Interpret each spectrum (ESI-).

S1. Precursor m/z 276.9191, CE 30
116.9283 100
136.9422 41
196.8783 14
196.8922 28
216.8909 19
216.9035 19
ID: Reads as inorganic or metal-containing ion. Estimated probability 0.80. RT = 409 s

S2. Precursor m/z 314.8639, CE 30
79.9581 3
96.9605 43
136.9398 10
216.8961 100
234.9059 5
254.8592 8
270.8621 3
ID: Reads as inorganic or metal-containing ion. Estimated probability 0.80. RT = 409 s

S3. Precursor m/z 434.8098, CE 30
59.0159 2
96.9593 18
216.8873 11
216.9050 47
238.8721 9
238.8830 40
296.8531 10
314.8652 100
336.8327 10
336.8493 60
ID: Reads as inorganic or metal-containing ion. Estimated probability 0.80. RT = 410 s

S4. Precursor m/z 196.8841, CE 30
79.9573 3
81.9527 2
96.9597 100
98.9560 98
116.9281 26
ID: Reads as inorganic or metal-containing ion. Estimated probability 0.80. The spectrum may be mixed. RT = 412 s

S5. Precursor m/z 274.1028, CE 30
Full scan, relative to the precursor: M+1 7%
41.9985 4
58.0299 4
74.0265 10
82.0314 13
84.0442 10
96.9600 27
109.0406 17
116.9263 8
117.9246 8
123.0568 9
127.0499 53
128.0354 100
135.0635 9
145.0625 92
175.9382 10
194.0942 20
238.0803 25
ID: Fragments with one fitting formula: 128.0354 C5H6NO3-, 109.0406 C5H5N2O-. RT = 412 s

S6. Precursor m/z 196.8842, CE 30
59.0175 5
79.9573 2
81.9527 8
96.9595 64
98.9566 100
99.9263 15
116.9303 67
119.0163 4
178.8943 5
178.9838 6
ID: Reads as inorganic or metal-containing ion. Estimated probability 0.80. RT = 413 s

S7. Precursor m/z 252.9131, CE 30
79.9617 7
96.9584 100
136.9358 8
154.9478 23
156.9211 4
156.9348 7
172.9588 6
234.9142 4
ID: Reads as inorganic or metal-containing ion. Estimated probability 0.80. RT = 413 s

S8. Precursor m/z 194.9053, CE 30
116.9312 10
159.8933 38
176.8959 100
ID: Reads as inorganic or metal-containing ion. Estimated probability 0.80. RT = 416 s

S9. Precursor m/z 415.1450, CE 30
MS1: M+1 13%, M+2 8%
59.0144 100 C2H3O2-
71.0127 73
89.0236 68 C3H5O3-
101.0238 44 C4H5O3-
125.0236 16 C6H5O3-
ID: Likely formula C15H28O13 ([M-H]-, ion C15H27O13-). Estimated probability 0.71. RT = 417 s

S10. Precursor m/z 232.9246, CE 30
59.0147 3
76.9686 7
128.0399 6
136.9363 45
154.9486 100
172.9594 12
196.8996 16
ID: Reads as inorganic or metal-containing ion. Estimated probability 0.80. The spectrum may be mixed. RT = 417 s

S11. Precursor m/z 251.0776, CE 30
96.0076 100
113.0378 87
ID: Likely formula C10H12N4O4 ([M-H]-, ion C10H11N4O4-). Estimated probability 0.83. RT = 418 s

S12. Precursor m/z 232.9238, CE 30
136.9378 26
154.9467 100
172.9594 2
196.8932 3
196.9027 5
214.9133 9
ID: Reads as inorganic or metal-containing ion. Estimated probability 0.80. RT = 425 s

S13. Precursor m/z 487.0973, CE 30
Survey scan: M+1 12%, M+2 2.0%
122.9881 9
272.9540 7
304.0351 100
336.0703 6
383.9974 12 C9H12N3O10P2-
428.0257 71 C11H16N3O11P2-
ID: Tentatively Citicoline, C[N+](C)(C)CCOP(=O)(O)OP(=O)([O-])OCC1OC(n2ccc(N)nc2=O)C(O)C1O or a related isomer (C14H26N4O11P2, [M-H]-). Estimated probability 0.60. RT = 428 s.
Chance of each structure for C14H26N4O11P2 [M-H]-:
  0.44 Citicoline, C[N+](C)(C)CCOP(=O)(O)OP(=O)([O-])OCC1OC(n2ccc(N)nc2=O)C(O)C1O
  0.56 other

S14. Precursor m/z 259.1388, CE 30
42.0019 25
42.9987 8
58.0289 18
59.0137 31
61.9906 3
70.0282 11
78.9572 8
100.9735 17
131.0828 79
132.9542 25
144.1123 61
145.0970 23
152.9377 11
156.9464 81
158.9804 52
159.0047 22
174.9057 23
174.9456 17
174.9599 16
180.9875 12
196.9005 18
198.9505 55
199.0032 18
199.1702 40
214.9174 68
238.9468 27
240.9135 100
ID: Fragments with one fitting formula: 59.0137 C2H3O2-, 58.0289 C2H4NO-. The spectrum may be mixed. RT = 438 s

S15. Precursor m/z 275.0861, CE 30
59.0151 9
74.0280 5
84.0478 8
96.0085 5 C4H2NO2-
99.9215 4
102.0532 23
116.9261 34
117.9254 6
118.9292 9
127.0522 17
128.0371 79
132.0310 6 C4H6NO4-
145.0972 19 C6H13N2O2-
146.0460 100 C5H8NO4-
159.8899 2
169.0895 7
174.9643 3
178.0857 17
178.9833 10
196.0946 22
196.9951 3
214.9695 11
257.1042 9
257.1256 12
ID: [M-H]- of C10H16N2O7, probably .gamma.-Glutamyl-L-glutamic Acid, NC(CCC(=O)NC(CCC(=O)O)C(=O)O)C(=O)O. Likely class: Carboxylic acids and derivatives. A better scan would help confirm this. Estimated probability 0.75. The spectrum may be mixed. RT = 441 s.
Chance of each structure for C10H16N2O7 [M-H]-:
  0.75 .gamma.-Glutamyl-L-glutamic Acid, NC(CCC(=O)NC(CCC(=O)O)C(=O)O)C(=O)O
  0.15 Glu-glu, NC(CCC(=O)O)C(=O)NC(CCC(=O)O)C(=O)O
  0.10 other

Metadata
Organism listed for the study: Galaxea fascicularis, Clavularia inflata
MS platform: ABI Sciex 6600 TripleTOF
Preparation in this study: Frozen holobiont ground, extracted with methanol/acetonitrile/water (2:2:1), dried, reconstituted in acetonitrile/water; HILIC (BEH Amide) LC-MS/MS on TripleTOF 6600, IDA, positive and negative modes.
Sample metadata: material: whole coral holobiont; treatment: heat stress (33 °C); method: HILIC, negative mode; time: 72 h
Study: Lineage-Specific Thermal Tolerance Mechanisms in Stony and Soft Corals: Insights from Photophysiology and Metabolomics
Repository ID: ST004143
